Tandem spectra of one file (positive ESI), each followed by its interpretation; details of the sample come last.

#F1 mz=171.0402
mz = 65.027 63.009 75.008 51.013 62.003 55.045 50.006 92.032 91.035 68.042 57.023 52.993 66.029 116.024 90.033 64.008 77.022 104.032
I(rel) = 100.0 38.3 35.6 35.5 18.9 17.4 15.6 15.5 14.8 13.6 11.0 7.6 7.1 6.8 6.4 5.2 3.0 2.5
Best ion formula, uncertain: C9H8NaO2+. This ion alone may not settle the call. Some main peaks are unassigned, so the spectrum may be mixed. RT = 1.0 min

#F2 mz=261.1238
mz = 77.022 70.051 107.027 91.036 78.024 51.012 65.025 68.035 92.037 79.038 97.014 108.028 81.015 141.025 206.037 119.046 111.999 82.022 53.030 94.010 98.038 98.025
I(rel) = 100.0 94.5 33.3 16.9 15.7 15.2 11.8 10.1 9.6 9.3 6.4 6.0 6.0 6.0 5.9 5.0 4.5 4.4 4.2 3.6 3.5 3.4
assignment = [C2H5O3+] - - - - - - - - [C2H7O3+] - - - - - [C3H7N2O3+] - - - - - -
C14H17N2O3+; most likely C14H16N2O3 as [M+H]+. No structure assigned. A better scan would help confirm this. RT = 1.0 min

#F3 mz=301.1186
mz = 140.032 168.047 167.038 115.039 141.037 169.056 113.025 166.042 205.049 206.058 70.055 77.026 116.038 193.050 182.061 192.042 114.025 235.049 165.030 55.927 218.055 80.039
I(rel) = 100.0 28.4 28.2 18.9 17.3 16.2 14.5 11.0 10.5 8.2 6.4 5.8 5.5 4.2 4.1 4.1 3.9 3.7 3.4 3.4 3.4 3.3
assignment = [C6H6NO3+] - - [C5H7O3+] - - - - [C11H9O4+ (loss of C5H8N2)] [C14H8NO+ (loss of C2H9NO3)] - - - [C10H9O4+] [C12H8NO+] - - - - - - -
C16H17N2O4+; most likely C16H16N2O4 as [M+H]+. No structure assigned. Class: Harmala alkaloids. A better scan would help confirm this. RT = 1.0 min.
Candidates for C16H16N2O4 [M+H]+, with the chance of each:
  42% 3,4,5-trihydroxy-1-(9H-pyrido[3,4-b]indol-1-yl)pentan-1-one, O=C(CC(O)C(O)CO)c1nccc2c1[nH]c1ccccc12
  58% none of these

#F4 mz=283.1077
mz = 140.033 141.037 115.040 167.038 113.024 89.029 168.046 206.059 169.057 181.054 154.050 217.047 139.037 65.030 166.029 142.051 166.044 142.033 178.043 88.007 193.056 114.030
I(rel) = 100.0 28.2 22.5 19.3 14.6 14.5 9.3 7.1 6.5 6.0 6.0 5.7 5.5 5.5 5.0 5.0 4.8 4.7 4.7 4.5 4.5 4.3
assignment = [C6H6NO3+] - [C5H7O3+] - [C5H5O3+] - - [C14H8NO+ (loss of C2H7NO2)] - - [C7H8NO3+] - [C7H7O3+] - - [C6H8NO3+] - - - - - -
C16H15N2O3+; most likely C16H14N2O3 as [M+H]+. No structure assigned. Class: Harmala alkaloids. A better scan would help confirm this. RT = 1.0 min

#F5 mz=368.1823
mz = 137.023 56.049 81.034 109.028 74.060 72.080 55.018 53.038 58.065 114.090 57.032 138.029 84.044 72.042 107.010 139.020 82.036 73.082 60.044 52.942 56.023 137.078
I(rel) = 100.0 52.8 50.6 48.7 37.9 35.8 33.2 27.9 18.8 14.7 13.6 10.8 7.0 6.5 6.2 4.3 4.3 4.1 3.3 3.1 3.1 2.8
assignment = [C7H5O3+] [C3H6N+] [C5H5O+] [C6H5O2+] [C3H8NO+] [C4H10N+] [C3H3O+] [C4H5+] [C3H8N+] [C6H12NO+] - - [C4H6NO+] - - - - - - - - -
C17H26N3O6+; most likely C17H25N3O6 as [M+H]+. No structure assigned. RT = 1.0 min

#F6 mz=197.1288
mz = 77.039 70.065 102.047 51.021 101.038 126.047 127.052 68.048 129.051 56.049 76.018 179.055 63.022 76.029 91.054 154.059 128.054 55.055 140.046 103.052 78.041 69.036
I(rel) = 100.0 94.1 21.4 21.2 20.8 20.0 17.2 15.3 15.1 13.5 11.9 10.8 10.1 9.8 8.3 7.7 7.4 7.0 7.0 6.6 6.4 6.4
assignment = [C6H5+] [C4H8N+] - [C4H3+] [C8H5+ (loss of C2H12N2O2)] - - [C4H6N+] - [C3H6N+] - - [C5H3+] - [C7H7+] - - [C4H7+] - - - -
C10H17N2O2+; most likely C10H16N2O2 as [M+H]+. No structure assigned. A better scan would help confirm this. RT = 1.0 min

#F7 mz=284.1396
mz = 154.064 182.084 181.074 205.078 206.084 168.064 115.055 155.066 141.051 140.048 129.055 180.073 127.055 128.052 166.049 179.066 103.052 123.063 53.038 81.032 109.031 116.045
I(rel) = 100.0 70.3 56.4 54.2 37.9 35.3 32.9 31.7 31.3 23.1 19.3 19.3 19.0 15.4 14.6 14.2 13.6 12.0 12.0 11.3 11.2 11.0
assignment = [C11H8N+] - [C12H9N2+] - - - [C9H7+] - - [C10H6N+] - - [C10H7+] - - - - - [C4H5+] [C5H5O+] - [C3H6N3O2+]
C16H18N3O2+; most likely C16H17N3O2 as [M+H]+. No structure assigned. RT = 1.0 min

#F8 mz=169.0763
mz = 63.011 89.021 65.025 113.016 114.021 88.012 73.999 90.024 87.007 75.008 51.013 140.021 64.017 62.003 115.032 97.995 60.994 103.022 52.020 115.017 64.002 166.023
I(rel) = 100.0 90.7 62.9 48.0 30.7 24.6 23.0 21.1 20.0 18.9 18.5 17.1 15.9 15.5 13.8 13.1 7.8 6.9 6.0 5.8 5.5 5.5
The ion is C11H9N2+. A better scan would help confirm this. Some main peaks are unassigned, so the spectrum may be mixed. RT = 1.0 min

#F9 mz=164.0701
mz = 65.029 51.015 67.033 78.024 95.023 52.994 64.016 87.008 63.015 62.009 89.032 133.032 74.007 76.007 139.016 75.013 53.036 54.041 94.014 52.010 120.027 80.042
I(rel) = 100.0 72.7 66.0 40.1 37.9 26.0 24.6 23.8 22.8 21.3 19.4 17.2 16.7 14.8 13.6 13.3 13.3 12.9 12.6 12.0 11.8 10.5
Best ion formula, uncertain: C9H10NO2+. A better scan would help confirm this. Some main peaks are unassigned, so the spectrum may be mixed. RT = 1.1 min

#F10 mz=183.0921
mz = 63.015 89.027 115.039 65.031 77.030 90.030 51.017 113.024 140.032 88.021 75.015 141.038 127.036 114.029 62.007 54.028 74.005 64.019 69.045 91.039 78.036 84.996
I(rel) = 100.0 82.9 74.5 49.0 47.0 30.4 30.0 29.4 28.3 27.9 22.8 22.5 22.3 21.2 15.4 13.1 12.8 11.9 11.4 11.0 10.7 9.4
Best ion formula, uncertain: C12H11N2+. A better scan would help confirm this. Some main peaks are unassigned, so the spectrum may be mixed. RT = 1.1 min

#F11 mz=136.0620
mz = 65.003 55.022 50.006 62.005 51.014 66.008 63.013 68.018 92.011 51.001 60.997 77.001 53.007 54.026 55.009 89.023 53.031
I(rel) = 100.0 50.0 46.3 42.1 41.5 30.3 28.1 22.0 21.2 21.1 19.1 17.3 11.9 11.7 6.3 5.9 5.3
Best ion formula, uncertain: C5H6N5+. A better scan would help confirm this. Some main peaks are unassigned, so the spectrum may be mixed. RT = 1.1 min

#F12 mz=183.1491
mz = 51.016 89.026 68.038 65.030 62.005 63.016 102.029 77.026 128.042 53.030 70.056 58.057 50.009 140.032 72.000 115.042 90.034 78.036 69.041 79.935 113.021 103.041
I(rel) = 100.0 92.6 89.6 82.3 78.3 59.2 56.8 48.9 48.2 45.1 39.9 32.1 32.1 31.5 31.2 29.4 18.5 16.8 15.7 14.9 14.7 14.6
Best ion formula, uncertain: C10H19N2O+. A better scan would help confirm this. Some main peaks are unassigned, so the spectrum may be mixed. RT = 1.1 min

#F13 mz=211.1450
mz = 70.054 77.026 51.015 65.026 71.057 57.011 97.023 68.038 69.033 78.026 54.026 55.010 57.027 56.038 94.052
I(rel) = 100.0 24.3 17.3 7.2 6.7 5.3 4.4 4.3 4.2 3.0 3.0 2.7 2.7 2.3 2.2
Best ion formula, uncertain: C11H19N2O2+. A better scan would help confirm this. RT = 1.1 min

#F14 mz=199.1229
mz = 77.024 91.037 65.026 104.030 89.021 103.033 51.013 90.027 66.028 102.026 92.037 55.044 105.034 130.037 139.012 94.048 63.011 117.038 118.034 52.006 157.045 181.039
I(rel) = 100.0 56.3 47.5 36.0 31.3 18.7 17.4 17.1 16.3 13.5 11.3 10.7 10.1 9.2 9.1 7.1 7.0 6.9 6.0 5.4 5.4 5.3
The ion is C13H15N2+. A better scan would help confirm this. Some main peaks are unassigned, so the spectrum may be mixed. RT = 1.2 min

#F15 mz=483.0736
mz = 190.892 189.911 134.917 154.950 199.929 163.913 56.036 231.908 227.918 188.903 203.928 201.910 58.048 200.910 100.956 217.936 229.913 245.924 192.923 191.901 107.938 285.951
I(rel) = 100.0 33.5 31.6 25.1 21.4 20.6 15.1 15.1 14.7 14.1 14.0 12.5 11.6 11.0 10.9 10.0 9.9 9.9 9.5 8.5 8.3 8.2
Likely inorganic or metal-containing ion. A better scan would help confirm this. RT = 1.2 min

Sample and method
Organism or sample type: Antarctic bacteria
Mass spectrometer: Agilent QTOF
Study design: Antarctic bacterial strains were grown in several culture media and exposed to elicitors (sodium nitroprusside, lipopolysaccharide, coculture) to activate silent secondary metabolite production. Ethyl acetate extracts were profiled by LC-QTOF-MS/MS and molecular networking, with uninoculated media as controls.
Medium: YES
Title: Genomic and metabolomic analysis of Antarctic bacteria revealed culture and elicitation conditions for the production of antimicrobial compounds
